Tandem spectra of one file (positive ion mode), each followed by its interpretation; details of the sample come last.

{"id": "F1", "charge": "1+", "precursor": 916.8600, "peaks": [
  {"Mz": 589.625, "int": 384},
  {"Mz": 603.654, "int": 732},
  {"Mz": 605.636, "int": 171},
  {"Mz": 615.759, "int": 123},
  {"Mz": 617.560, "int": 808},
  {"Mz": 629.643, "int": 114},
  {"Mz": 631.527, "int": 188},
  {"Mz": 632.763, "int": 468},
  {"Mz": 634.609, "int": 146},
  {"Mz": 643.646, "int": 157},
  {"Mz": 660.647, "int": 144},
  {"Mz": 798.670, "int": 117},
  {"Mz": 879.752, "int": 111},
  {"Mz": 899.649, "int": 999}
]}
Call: Ion formula probably C59H114NO5+. This scan alone may not settle the call. Eluted at 4328 s.

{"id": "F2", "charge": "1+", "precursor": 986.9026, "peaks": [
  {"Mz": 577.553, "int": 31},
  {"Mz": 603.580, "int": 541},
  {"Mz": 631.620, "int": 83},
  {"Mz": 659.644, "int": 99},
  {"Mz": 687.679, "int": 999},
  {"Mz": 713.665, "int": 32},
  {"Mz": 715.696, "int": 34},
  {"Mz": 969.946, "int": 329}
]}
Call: Ion formula probably C63H120NO6+. Eluted at 4330 s.

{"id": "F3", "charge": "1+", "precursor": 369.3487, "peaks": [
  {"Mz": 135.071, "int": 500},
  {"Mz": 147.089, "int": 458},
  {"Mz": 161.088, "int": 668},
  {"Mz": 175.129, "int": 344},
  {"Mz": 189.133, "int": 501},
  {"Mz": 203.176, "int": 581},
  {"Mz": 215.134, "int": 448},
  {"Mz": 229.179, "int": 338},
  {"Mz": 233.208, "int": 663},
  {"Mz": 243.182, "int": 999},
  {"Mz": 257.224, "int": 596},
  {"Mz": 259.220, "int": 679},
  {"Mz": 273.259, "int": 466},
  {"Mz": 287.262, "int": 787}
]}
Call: Composition C27H45+; not identified further. This scan alone may not settle the call. Much of the strong signal is not assigned to this ion. Eluted at 4331 s.

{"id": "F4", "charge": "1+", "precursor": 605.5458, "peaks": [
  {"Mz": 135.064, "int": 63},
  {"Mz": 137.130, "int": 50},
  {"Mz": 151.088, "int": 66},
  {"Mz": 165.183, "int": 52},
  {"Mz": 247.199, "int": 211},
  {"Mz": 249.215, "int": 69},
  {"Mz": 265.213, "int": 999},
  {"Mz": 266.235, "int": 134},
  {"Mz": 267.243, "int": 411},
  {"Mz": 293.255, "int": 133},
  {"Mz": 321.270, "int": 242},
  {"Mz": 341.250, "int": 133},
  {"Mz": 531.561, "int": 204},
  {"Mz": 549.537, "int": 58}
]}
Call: Ion formula probably C39H73O4+. Eluted at 4332 s.

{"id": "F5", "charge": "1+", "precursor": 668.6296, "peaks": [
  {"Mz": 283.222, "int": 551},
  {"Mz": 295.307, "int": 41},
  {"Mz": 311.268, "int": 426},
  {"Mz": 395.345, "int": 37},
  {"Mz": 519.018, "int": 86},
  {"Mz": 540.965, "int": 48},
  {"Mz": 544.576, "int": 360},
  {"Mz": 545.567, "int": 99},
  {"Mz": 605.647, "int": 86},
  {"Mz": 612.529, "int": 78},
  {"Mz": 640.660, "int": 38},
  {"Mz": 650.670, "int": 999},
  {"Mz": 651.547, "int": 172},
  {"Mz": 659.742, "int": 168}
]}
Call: Ion formula probably C45H82NO2+. This scan alone may not settle the call. Much of the strong signal is not assigned to this ion. Eluted at 4333 s.

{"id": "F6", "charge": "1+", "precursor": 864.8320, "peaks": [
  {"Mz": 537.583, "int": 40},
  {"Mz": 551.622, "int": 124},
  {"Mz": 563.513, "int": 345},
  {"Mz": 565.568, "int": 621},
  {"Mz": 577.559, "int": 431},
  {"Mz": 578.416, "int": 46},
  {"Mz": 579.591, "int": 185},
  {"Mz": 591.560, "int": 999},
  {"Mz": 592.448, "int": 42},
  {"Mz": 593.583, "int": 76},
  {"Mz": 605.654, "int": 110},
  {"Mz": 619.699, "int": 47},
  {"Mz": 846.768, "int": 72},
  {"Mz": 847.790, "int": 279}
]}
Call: Ion formula probably C55H110NO5+. Eluted at 4339 s.

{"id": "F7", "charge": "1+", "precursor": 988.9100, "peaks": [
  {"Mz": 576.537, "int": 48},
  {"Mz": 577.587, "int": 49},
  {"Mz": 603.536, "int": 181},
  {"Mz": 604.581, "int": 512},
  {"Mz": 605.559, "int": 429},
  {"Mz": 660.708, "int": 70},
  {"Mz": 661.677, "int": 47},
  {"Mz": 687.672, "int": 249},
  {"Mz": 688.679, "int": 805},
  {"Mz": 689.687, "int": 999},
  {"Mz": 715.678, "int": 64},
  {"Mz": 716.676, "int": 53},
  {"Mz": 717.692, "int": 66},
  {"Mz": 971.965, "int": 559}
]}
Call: Ion formula probably C63H120NO6+. The selected precursor is its M+2 isotope peak. Eluted at 4341 s.

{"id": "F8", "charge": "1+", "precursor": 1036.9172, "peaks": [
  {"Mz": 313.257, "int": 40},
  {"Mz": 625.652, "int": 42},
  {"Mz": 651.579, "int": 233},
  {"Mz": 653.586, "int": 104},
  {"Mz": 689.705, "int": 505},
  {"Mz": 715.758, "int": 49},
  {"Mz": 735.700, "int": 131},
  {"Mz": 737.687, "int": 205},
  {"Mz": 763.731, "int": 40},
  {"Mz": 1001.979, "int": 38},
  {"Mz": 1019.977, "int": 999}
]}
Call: Ion formula probably C67H122NO6+. Eluted at 4343 s.

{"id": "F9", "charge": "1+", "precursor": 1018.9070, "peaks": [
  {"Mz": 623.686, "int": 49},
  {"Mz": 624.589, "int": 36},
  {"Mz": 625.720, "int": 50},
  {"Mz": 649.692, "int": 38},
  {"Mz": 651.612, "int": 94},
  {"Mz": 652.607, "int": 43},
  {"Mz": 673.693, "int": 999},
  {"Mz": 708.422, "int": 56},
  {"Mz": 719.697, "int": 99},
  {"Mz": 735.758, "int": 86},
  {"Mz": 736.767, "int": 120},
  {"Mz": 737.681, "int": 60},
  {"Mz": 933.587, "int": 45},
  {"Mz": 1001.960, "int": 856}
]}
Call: Ion formula probably C67H120NO5+. Another ion of the same compound would help confirm this. Eluted at 4344 s.

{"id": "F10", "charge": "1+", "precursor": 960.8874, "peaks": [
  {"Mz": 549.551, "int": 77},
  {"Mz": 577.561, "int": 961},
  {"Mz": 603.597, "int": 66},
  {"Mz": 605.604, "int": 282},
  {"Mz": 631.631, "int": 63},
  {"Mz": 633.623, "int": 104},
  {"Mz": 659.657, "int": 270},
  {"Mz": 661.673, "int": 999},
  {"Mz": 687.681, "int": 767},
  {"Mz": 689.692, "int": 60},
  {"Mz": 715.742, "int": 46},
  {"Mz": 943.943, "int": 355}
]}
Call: Ion formula probably C61H118NO6+. This scan alone may not settle the call. Eluted at 4348 s.

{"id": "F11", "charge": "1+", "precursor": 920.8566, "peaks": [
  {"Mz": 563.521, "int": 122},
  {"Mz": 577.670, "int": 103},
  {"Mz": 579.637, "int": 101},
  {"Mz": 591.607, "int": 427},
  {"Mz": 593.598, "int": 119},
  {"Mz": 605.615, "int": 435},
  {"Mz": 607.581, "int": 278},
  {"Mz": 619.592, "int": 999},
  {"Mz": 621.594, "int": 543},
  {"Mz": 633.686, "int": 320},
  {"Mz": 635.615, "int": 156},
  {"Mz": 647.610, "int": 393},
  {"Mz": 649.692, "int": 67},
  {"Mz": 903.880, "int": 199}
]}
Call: Ion formula probably C58H114NO6+. Eluted at 4351 s.

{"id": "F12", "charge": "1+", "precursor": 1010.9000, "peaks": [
  {"Mz": 287.179, "int": 41},
  {"Mz": 313.318, "int": 37},
  {"Mz": 625.560, "int": 269},
  {"Mz": 627.595, "int": 48},
  {"Mz": 653.634, "int": 49},
  {"Mz": 663.673, "int": 307, "annotation": "C48H87+"},
  {"Mz": 664.680, "int": 32},
  {"Mz": 665.669, "int": 35},
  {"Mz": 689.698, "int": 736},
  {"Mz": 709.726, "int": 77},
  {"Mz": 711.757, "int": 101},
  {"Mz": 737.689, "int": 203},
  {"Mz": 976.006, "int": 32},
  {"Mz": 993.955, "int": 999}
]}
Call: Ion formula probably C65H120NO6+. This scan alone may not settle the call. (p = 0.79). Eluted at 4353 s.

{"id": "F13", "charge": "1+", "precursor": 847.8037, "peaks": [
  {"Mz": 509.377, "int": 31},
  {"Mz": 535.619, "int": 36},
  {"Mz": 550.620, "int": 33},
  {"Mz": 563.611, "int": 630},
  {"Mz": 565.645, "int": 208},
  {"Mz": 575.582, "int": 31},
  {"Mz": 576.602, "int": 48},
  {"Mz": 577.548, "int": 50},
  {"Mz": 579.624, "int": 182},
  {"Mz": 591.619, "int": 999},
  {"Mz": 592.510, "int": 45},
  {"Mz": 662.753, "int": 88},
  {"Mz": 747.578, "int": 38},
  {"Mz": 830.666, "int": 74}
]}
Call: Ion formula probably C55H107O5+. This scan alone may not settle the call. Eluted at 4362 s.

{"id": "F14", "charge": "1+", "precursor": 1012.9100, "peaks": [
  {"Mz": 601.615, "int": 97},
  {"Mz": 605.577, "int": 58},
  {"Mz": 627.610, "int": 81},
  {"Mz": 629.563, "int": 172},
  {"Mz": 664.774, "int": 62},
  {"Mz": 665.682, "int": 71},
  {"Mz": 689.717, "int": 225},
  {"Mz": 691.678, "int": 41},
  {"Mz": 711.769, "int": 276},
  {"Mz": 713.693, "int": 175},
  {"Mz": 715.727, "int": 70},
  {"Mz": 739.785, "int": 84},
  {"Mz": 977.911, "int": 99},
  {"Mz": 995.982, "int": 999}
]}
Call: Ion formula probably C65H120NO6+. The selected precursor is its M+2 isotope peak. Eluted at 4365 s.

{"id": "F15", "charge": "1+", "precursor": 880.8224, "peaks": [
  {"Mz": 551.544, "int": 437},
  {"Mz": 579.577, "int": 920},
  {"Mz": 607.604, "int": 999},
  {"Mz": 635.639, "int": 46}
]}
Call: Ion formula probably C55H110NO6+. Eluted at 4369 s.

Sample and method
Species: Homo sapiens
Acquired on: LTQ Orbitrap Velos
Study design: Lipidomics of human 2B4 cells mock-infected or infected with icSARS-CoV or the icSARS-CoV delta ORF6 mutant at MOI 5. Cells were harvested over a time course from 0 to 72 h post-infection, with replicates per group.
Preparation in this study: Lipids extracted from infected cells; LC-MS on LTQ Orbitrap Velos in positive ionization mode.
Time: 24 h post-infection
Treatment: mock infection
Method: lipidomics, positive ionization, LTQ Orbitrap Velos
Strain: 2B4
Dose: MOI 5
Material: cells
Data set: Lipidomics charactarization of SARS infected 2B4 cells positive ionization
Tags: proteomics
Accession: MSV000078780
